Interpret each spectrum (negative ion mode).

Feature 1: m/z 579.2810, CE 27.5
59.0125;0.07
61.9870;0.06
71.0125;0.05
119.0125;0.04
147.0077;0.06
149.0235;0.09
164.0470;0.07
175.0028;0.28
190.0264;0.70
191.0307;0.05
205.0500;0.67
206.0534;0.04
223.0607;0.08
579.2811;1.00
C30H43O11-; most likely C30H44O11 as [M-H]-. No structure assigned.

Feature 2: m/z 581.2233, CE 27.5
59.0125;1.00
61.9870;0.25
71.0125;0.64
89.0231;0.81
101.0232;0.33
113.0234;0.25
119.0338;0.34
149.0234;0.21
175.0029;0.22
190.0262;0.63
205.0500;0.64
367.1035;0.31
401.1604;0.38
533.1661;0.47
Best ion formula, uncertain: C28H37O13-. This spectrum alone may not be enough to confirm it.

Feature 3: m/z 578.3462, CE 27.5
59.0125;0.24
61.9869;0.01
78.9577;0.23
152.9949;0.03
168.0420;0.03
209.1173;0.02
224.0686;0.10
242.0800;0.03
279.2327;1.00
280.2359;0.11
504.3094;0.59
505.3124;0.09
A weak lead: LPC 18:2, C26H50NO7P, [M+CH3COO]-. Confidence 0.50.
Peaks: 224.0686 C7H15NO5P- | 279.2327 C18H31O2- | 504.3094 C25H47NO7P-

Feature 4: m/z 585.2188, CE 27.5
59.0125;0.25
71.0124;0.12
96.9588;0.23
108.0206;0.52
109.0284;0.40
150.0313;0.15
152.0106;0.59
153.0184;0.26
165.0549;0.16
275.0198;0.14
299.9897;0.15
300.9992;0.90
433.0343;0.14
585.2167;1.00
Fragments with one fitting formula: 150.0313 C6H4N3O2-, 108.0206 C4H2N3O-.

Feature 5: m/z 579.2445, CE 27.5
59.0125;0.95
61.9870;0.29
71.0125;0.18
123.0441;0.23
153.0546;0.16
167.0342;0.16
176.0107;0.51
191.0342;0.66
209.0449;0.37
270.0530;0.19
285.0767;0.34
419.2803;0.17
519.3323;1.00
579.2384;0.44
The ion is C29H39O12-.

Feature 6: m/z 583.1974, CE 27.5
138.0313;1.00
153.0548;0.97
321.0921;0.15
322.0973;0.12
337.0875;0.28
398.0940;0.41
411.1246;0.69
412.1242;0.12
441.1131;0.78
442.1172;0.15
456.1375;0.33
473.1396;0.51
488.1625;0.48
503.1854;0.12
Fragments with one fitting formula: 138.0313 C5H4N3O2-.

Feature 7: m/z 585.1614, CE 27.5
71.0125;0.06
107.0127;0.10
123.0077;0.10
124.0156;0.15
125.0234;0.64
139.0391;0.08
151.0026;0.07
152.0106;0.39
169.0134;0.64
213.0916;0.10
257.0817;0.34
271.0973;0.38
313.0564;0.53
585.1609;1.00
The ion is C29H29O13-.

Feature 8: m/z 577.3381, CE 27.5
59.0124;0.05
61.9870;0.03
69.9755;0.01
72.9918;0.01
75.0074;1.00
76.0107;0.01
The ion is C32H49O9-.

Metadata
Organism listed for the study: Carya illinoinensis
Acquired on: Q Exactive
Dataset: Reference metabolome of Carya illinoinensis, several tissues, redundant spectra removed
